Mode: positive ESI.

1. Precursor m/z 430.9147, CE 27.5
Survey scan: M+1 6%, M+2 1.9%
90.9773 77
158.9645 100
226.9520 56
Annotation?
Probably not a sample metabolite as such: salt cluster ion, C6H6O12Na7+. Estimated probability 0.84. RT 532 s.

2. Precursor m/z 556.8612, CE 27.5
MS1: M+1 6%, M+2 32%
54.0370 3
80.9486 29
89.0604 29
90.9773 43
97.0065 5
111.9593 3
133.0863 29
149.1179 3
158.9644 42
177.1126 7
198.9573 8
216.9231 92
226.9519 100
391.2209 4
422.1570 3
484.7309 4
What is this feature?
Reads as inorganic or metal-containing ion. Estimated probability 0.80. RT 532 s.

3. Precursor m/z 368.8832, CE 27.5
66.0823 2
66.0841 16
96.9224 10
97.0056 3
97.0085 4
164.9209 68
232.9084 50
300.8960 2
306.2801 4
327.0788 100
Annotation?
Reads as inorganic or metal-containing ion. Estimated probability 0.80. The spectrum may be mixed. RT 534 s.

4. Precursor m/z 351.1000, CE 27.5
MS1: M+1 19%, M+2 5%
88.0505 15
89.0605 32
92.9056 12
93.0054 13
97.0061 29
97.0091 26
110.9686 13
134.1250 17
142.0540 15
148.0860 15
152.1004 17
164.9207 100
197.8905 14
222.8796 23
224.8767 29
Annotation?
Ion formula C19H20KO4+; adduct and structure open. Another ion of the same compound would help confirm this. Some main peaks are unassigned, so the spectrum may be mixed. RT 534 s.

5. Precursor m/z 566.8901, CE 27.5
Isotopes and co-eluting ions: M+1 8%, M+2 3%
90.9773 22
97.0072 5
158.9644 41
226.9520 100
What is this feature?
Reads as inorganic or metal-containing ion. Estimated probability 0.80. RT 535 s.

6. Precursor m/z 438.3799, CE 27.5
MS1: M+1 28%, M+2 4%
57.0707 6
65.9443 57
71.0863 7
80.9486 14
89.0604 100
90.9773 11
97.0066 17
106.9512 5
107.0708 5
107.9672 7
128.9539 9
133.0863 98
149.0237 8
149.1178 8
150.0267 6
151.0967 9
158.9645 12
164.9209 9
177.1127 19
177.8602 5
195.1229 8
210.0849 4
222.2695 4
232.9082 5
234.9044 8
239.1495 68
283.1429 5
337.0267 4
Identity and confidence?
C23H52NO6+; most likely C23H48O6 as [M+NH4]+. No structure assigned. Class: Organooxygen compounds. Estimated probability 0.83. RT 536 s.
Fragment ions: m/z 239.1495 C10H23O6+; m/z 195.1229 C8H19O5+; m/z 151.0967 C6H15O4+; m/z 149.1178 C7H17O3+; m/z 107.0708 C4H11O3+; m/z 71.0863 C5H11+; m/z 57.0707 C4H9+
Possible structures for C23H48O6 [M+NH4]+ (probability): 2-[2-[2-[2-(2-tridecoxyethoxy)ethoxy]ethoxy]ethoxy]ethanol, CCCCCCCCCCCCCOCCOCCOCCOCCOCCO, p=20%; CCCCCCCCCCCC(C)OCCOCCOCCOCCOCCO (in silico), p=8%; something else, p=72%

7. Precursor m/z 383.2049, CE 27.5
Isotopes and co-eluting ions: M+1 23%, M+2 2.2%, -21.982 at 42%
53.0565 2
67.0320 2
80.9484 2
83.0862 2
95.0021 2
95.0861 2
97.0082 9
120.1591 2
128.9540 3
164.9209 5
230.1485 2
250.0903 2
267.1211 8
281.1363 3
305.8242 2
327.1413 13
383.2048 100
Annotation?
Ion formula C18H32NaO7+; adduct and structure open. A better scan would help confirm this. RT 538 s.

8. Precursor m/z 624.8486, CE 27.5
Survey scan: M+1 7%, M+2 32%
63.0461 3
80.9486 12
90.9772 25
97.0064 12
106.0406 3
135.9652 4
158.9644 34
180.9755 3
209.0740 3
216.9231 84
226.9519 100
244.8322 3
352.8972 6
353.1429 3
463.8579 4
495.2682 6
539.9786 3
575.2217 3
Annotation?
Reads as inorganic or metal-containing ion. Estimated probability 0.80. RT 538 s.

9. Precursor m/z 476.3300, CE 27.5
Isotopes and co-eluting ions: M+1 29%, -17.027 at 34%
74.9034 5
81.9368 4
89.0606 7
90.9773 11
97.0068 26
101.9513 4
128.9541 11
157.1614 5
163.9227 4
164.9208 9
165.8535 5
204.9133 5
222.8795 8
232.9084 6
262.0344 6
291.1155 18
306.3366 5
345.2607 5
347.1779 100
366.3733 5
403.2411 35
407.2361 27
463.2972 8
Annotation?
Candidate ion formulas, none certain: C28H47NO3P+ 0.10. RT 539 s.

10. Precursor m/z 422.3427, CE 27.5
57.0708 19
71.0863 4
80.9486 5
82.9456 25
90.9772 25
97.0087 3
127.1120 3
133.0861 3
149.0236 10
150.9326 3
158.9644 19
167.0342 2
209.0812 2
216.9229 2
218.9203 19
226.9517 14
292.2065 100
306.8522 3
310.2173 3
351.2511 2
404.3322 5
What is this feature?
Candidate ion formulas, none certain: C29H44NO+ 0.58. The first would be C29H43NO as [M+H]+. Assuming C29H44NO+: assigned ions: 404.3322 C29H42N+, 292.2065 C21H26N+, 57.0708 C4H9+. The spectrum may be mixed. RT 539 s.

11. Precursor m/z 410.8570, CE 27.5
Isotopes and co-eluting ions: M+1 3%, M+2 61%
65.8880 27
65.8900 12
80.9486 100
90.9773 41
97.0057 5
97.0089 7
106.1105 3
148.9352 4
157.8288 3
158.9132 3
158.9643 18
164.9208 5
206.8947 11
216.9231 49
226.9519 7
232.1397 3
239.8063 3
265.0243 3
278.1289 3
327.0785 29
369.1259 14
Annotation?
Reads as inorganic or metal-containing ion. Estimated probability 0.80. RT 539 s.

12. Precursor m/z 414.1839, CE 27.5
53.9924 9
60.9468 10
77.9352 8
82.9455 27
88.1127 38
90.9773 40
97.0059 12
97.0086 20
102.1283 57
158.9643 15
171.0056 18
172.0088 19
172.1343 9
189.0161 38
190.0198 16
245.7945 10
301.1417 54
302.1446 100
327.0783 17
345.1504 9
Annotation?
Fragments with one fitting formula: 102.1283 C6H16N+, 88.1127 C5H14N+. The spectrum may be mixed. RT 539 s.

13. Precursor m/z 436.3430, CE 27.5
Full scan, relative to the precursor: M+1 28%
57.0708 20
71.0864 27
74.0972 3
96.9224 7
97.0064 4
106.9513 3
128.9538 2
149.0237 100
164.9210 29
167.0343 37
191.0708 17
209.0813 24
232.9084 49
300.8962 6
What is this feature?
[M+NH4]+ of C26H42O4; a weak lead is Diisononyl phthalate, CC(C)CCCCCCOC(=O)c1ccccc1C(=O)OCCCCCCC(C)C or something close to it. Class: Benzene and substituted derivatives. Estimated probability 0.68. RT 540 s.
Fragment ions: m/z 209.0813 C11H13O4+; m/z 191.0708 C11H11O3+; m/z 167.0343 C8H7O4+; m/z 149.0237 C8H5O3+; m/z 71.0864 C5H11+; m/z 57.0708 C4H9+
Possible structures for C26H42O4 [M+NH4]+ (probability): Diisononyl phthalate, CC(C)CCCCCCOC(=O)c1ccccc1C(=O)OCCCCCCC(C)C, p=27%; 3-O-pentadecyl 1-O-propyl benzene-1,3-dicarboxylate, CCCCCCCCCCCCCCCOC(=O)c1cccc(C(=O)OCCC)c1, p=3%; Dinonyl phthalate, CCCCCCCCCOC(=O)c1ccccc1C(=O)OCCCCCCCCC, p=3%; Octyl decyl phthalate, CCCCCCCCCCOC(=O)c1ccccc1C(=O)OCCCCCCCC, p=3%; something else, p=64%

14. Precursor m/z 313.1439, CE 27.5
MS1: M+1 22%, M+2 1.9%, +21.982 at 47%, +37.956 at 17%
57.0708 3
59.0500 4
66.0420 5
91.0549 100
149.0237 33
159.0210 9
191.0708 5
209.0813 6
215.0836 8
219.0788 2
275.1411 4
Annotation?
[M+H]+ of C19H20O4; probably Benzyl butyl phthalate, CCCCOC(=O)c1ccccc1C(=O)OCc1ccccc1 or a near isomer. Class: Benzene and substituted derivatives. Estimated probability 0.83. RT 540 s.
Fragment ions: m/z 209.0813 C11H13O4+; m/z 191.0708 C11H11O3+; m/z 149.0237 C8H5O3+; m/z 91.0549 C7H7+
Possible structures for C19H20O4 [M+H]+ (probability): Benzyl butyl phthalate, CCCCOC(=O)c1ccccc1C(=O)OCc1ccccc1, p=83%; something else, p=17%

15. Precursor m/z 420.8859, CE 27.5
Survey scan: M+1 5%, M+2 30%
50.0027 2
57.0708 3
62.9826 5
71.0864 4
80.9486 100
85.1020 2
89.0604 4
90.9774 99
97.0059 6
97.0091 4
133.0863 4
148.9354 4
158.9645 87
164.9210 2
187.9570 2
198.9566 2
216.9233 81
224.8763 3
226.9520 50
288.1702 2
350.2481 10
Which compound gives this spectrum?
Reads as inorganic or metal-containing ion. Estimated probability 0.80. RT 540 s.

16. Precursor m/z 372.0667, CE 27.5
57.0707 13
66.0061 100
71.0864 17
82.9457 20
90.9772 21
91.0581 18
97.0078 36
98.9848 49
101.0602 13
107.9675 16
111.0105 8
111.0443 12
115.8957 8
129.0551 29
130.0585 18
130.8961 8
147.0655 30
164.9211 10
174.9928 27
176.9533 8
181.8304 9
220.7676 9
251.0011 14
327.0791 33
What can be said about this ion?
Fragments with one fitting formula: 147.0655 C6H11O4+, 129.0551 C6H9O3+, 111.0443 C6H7O2+, 101.0602 C5H9O2+. The spectrum may be mixed. RT 541 s.

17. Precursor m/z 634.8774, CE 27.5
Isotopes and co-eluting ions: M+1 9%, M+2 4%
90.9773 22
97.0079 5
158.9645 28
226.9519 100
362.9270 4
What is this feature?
Reads as inorganic or metal-containing ion. Estimated probability 0.80. RT 543 s.

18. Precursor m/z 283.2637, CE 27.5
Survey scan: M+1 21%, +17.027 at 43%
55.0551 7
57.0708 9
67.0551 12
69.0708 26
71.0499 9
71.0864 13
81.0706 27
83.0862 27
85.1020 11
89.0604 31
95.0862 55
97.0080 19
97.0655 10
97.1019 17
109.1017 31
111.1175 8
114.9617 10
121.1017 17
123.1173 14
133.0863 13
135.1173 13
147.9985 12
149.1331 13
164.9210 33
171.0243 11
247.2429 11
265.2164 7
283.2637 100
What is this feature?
C18H35O2+; most likely C18H34O2 as [M+H]+. No structure assigned. Estimated probability 0.78. RT 544 s.
Fragment ions: m/z 283.2637 C18H35O2+ (precursor); m/z 247.2429 C18H31+ loss of 2 H2O; m/z 149.1331 C11H17+; m/z 135.1173 C10H15+; m/z 123.1173 C9H15+; m/z 121.1017 C9H13+; m/z 111.1175 C8H15+; m/z 109.1017 C8H13+; m/z 97.1019 C7H13+; m/z 97.0655 C6H9O+; m/z 95.0862 C7H11+; m/z 85.1020 C6H13+; m/z 83.0862 C6H11+; m/z 81.0706 C6H9+; m/z 71.0864 C5H11+; m/z 71.0499 C4H7O+; m/z 69.0708 C5H9+; m/z 67.0551 C5H7+; m/z 57.0708 C4H9+; m/z 55.0551 C4H7+

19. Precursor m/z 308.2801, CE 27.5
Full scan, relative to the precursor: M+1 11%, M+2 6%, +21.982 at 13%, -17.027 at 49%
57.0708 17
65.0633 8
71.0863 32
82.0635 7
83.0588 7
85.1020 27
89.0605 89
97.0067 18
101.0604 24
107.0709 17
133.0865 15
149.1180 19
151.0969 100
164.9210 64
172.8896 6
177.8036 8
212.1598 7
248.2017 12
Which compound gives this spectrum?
C16H38NO4+; most likely C16H34O4 as [M+NH4]+. No structure assigned. Estimated probability 0.85. RT 544 s.
Fragment ions: m/z 151.0969 C6H15O4+; m/z 149.1180 C7H17O3+; m/z 107.0709 C4H11O3+; m/z 101.0604 C5H9O2+; m/z 85.1020 C6H13+; m/z 71.0863 C5H11+; m/z 57.0708 C4H9+
Possible structures for C16H34O4 [M+NH4]+ (probability): 2-[2-(2-decoxyethoxy)ethoxy]ethanol, CCCCCCCCCCOCCOCCOCCO, p=22%; 2-[2-(2-decan-2-yloxyethoxy)ethoxy]ethanol, CCCCCCCCC(C)OCCOCCOCCO, p=16%; 2-[2-[2-(3-methylnonoxy)ethoxy]ethoxy]ethanol, CCCCCCC(C)CCOCCOCCOCCO, p=3%; 2-[2-(2-decan-3-yloxyethoxy)ethoxy]ethanol, CCCCCCCC(CC)OCCOCCOCCO, p=3%; something else, p=56%

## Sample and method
Sample origin: Homo sapiens
Instrument: Thermo Q Exactive Orbitrap
Preparation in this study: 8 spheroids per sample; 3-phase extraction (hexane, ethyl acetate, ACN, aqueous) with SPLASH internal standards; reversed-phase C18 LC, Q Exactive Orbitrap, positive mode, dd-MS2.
Extract: hexane phase
Treatment: adipogenic differentiation cocktail
Strain: TERT-hWA
Time: day 0
Method: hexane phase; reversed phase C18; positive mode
Material: Adipocyte spheroids
Study: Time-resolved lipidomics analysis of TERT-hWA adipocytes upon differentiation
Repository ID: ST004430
